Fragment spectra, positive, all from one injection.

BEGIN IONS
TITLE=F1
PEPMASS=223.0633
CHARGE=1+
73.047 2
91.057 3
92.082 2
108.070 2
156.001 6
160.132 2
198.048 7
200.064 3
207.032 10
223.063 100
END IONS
Likely siloxane background ion. tR 180 s.

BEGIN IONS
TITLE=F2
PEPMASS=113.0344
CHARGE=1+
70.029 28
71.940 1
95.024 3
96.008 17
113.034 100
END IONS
Likely Uracil, O=c1cc[nH]c(=O)[nH]1 (C4H4N2O2, [M+H]+). Class: Diazines. tR 178 s.
Annotated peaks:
  70.029 C3H4NO+ loss of HNCO
  95.024 C4H3N2O+ loss of H2O
  96.008 C4H2NO2+ loss of NH3
  113.034 precursor
Possible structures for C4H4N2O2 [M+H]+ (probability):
  Uracil, O=c1cc[nH]c(=O)[nH]1 80%
  none of these 20%

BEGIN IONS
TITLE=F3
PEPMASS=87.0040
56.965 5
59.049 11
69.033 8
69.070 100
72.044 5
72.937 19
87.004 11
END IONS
No formula scored well. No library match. tR 184 s.

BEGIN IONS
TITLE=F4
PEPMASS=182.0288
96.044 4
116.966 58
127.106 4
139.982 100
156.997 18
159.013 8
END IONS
Likely inorganic or metal-containing ion. tR 187 s.

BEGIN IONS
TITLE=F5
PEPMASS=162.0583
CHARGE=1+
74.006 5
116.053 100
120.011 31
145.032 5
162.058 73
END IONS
[M+H]+ of C6H11NO2S; best candidate, uncertain: S-allyl-L-cysteine, C=CCSCC(N)C(=O)O. Class: Carboxylic acids and derivatives. tR 183 s.
Annotated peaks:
  74.006 C2H4NS+ loss of C4H8O2
  116.053 C5H10NS+ loss of CH2O2
  120.011 C3H6NO2S+ loss of C3H6
  145.032 C6H9O2S+ loss of NH3
  162.058 precursor
Possible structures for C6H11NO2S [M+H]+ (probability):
  S-allyl-L-cysteine, C=CCSCC(N)C(=O)O 58%
  6-methylthiomorpholine-3-carboxylic acid, CC1CNC(C(=O)O)CS1 5%
  5-methylthiomorpholine-3-carboxylic acid, CC1CSCC(C(=O)O)N1 3%
  none of these 34%

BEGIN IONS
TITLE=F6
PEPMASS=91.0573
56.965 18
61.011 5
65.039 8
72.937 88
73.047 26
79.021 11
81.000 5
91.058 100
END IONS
Losses from the precursor: H2O to 73.047. No formula scored well. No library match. tR 184 s.

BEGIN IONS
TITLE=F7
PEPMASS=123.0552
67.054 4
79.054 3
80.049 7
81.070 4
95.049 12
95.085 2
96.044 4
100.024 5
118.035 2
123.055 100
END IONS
Likely formula C6H6N2O ([M+H]+, ion C6H7N2O+). tR 187 s.

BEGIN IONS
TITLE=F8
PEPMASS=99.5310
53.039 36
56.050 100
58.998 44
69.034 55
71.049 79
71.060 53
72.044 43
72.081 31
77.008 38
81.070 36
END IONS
No formula scored well. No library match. tR 166 s.

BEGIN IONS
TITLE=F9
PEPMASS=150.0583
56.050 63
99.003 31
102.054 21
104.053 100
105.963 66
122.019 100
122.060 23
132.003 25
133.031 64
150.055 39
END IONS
Likely Methionine, CSCCC(N)C(=O)O (C5H11NO2S, [M+H]+). tR 169 s.

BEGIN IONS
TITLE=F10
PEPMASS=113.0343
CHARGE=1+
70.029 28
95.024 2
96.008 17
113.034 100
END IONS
Likely Uracil, O=c1cc[nH]c(=O)[nH]1 (C4H4N2O2, [M+H]+). Class: Diazines. tR 165 s.
Annotated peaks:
  70.029 C3H4NO+ loss of HNCO
  95.024 C4H3N2O+ loss of H2O
  96.008 C4H2NO2+ loss of NH3
  113.034 precursor
Possible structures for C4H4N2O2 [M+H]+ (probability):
  Uracil, O=c1cc[nH]c(=O)[nH]1 80%
  none of these 20%

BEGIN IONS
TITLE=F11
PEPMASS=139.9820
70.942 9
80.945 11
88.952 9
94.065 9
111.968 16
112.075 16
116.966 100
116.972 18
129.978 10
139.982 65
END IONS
Likely inorganic or metal-containing ion. tR 175 s.

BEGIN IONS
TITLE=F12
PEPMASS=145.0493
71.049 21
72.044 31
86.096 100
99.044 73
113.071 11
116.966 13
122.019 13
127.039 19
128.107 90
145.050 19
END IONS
Losses from the precursor: H2O to 127.039, CH2O2 to 99.044, C2H2O3 to 71.049. By mass alone: 127.039 C6H7O3+, 99.044 C5H7O2+, 72.044 C3H6NO+, 71.049 C4H7O+. No formula scored well. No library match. tR 164 s.

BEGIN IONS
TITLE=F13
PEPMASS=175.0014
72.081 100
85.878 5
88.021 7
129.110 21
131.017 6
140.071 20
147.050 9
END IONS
Ion formula probably C5H4KN4O+. This ion alone may not settle the call. Some main peaks are unassigned, so the spectrum may be mixed. tR 181 s.

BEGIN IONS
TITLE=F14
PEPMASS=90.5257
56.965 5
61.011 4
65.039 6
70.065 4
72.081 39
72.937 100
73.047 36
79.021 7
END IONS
No formula scored well. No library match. tR 178 s.

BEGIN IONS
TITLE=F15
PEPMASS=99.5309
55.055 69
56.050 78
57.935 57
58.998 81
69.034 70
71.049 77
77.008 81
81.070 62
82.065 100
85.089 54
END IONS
No formula scored well. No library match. tR 173 s.

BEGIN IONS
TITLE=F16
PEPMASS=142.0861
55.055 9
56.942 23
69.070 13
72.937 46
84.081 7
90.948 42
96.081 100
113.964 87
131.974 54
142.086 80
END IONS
Ion formula probably C7H12NO2+. tR 156 s.

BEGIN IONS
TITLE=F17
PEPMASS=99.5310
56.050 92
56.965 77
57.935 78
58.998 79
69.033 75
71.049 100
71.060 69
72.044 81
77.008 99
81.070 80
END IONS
No formula scored well. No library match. tR 186 s.

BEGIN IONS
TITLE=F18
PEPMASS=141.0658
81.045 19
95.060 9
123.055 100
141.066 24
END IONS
[M+H]+ of C6H8N2O2; best candidate, uncertain: imidazole propionate, O=C(O)CCc1c[nH]cn1. Class: Azoles. tR 158 s.
Annotated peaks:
  81.045 C4H5N2+ loss of C2H4O2
  95.060 C5H7N2+ loss of CH2O2
  123.055 C6H7N2O+ loss of H2O
  141.066 precursor
Possible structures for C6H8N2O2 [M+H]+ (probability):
  imidazole propionate, O=C(O)CCc1c[nH]cn1 53%
  2-(1,2-dihydropyrazin-2-yl)acetic acid, O=C(O)CC1C=NC=CN1 5%
  none of these 42%

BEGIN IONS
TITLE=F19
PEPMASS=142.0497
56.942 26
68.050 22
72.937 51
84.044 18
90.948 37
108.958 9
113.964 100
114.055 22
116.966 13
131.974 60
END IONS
Ion formula C6H8NO3+; adduct and structure open. This ion alone may not settle the call. Some main peaks are unassigned, so the spectrum may be mixed. tR 184 s.

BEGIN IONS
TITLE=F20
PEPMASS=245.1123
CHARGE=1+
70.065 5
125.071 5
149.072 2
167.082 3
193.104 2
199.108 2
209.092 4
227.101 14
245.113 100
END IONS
Ion formula probably C10H17N2O5+. tR 154 s.
Annotated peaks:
  70.065 C4H8N+ loss of C6H9NO5
  125.071 C6H9N2O+ loss of C4H8O4
  167.082 C8H11N2O2+ loss of C2H6O3
  199.108 C9H15N2O3+ loss of CH2O2
  209.092 C10H13N2O3+ loss of 2 H2O
  245.113 precursor

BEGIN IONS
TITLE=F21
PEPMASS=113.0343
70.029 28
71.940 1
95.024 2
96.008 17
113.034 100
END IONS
Likely Uracil, O=c1cc[nH]c(=O)[nH]1 or a close isomer (C4H4N2O2, [M+H]+). Class: Diazines. tR 172 s.
Annotated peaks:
  70.029 C3H4NO+ loss of HNCO
  95.024 C4H3N2O+ loss of H2O
  96.008 C4H2NO2+ loss of NH3
  113.034 precursor
Possible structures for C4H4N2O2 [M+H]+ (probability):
  Uracil, O=c1cc[nH]c(=O)[nH]1 40%
  none of these 60%

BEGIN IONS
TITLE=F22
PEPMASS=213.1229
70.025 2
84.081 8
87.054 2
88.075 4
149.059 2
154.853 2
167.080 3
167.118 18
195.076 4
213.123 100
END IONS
Likely formula C10H16N2O3 ([M+H]+, ion C10H17N2O3+). Class: Carboxylic acids and derivatives. tR 169 s.
Annotated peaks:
  84.081 C5H10N+ loss of C5H7NO3
  87.054 C3H7N2O+ loss of C7H10O2
  88.075 C4H10NO+ loss of C6H7NO2
  149.059 C9H9O2+ loss of CH8N2O
  167.118 C9H15N2O+ loss of CH2O2
  213.123 precursor

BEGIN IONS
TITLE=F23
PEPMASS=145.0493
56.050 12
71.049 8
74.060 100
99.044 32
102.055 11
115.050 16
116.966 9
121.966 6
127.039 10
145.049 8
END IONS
Ion formula probably C6H9O4+. Some main peaks are unassigned, so the spectrum may be mixed. tR 183 s.

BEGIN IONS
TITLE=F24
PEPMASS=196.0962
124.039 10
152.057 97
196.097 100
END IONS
Ion formula C10H14NO3+; adduct and structure open. This scan alone may not settle the call. tR 167 s.

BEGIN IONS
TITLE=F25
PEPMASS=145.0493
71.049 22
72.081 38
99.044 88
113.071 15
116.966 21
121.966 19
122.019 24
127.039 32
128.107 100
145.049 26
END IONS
Ion formula C6H9O4+; adduct and structure open. Some main peaks are unassigned, so the spectrum may be mixed. tR 171 s.

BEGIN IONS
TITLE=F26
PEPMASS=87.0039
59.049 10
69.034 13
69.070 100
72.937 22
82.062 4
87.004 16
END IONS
No formula scored well. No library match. tR 177 s.

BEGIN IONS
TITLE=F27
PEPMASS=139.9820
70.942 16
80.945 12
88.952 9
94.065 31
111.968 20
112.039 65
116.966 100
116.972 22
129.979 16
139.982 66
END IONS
Likely inorganic or metal-containing ion. tR 188 s.

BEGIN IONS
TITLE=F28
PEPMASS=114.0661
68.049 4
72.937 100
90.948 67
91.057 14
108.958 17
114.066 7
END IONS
Ion formula C4H8N3O+; adduct and structure open. This scan alone may not settle the call. Some main peaks are unassigned, so the spectrum may be mixed. tR 170 s.

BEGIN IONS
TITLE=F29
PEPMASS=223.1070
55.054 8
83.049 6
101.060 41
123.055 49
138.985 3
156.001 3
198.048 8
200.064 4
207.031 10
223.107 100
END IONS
Likely formula C11H15N2O3 ([M]+, ion C11H15N2O3+). tR 173 s.
Annotated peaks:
  55.054 C4H7+ loss of C7H8N2O3
  83.049 C5H7O+ loss of C6H8N2O2
  101.060 C5H9O2+ loss of C6H6N2O
  123.055 C6H7N2O+ loss of C5H8O2
  223.107 precursor
Possible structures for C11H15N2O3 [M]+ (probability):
  5-(3-carbamoylpyridin-1-ium-1-yl)pentanoic acid, NC(=O)c1ccc[n+](CCCCC(=O)O)c1 53%
  5-(4-carbamoylpyridin-1-ium-1-yl)pentanoic acid, NC(=O)c1cc[n+](CCCCC(=O)O)cc1 9%
  none of these 38%

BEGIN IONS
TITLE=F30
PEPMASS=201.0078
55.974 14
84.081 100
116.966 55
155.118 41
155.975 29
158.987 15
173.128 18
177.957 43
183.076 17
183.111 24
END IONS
Likely inorganic or metal-containing ion. This scan alone may not settle the call. tR 187 s.

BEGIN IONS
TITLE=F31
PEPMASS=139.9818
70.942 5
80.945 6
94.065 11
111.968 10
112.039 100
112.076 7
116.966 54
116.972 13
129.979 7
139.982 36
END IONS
Likely inorganic or metal-containing ion. This scan alone may not settle the call. tR 182 s.

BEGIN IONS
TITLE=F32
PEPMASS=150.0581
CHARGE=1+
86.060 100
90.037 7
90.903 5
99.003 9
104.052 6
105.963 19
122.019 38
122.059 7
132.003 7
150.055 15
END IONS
Likely formula C5H11NO2S ([M+H]+, ion C5H12NO2S+). tR 175 s.
Annotated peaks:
  86.060 C4H8NO+ loss of CH4OS
  90.037 C3H8NS+ loss of C2H4O2
  104.052 C4H10NS+ loss of CH2O2

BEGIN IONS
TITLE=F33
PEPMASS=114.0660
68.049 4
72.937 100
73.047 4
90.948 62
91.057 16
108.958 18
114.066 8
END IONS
Ion formula C4H8N3O+; adduct and structure open. This scan alone may not settle the call. Some main peaks are unassigned, so the spectrum may be mixed. tR 177 s.

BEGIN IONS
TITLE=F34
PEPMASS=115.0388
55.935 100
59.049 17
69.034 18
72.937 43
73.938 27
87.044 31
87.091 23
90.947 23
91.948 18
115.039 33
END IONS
Ion formula C5H7O3+; adduct and structure open. This scan alone may not settle the call. Some main peaks are unassigned, so the spectrum may be mixed. tR 186 s.

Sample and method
Species: Homo sapiens
Preparation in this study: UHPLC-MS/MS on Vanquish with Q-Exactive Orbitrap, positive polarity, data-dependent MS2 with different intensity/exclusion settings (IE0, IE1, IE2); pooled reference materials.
Treatment: vegan diet
Extract: lyophilized
Material: stool
Method: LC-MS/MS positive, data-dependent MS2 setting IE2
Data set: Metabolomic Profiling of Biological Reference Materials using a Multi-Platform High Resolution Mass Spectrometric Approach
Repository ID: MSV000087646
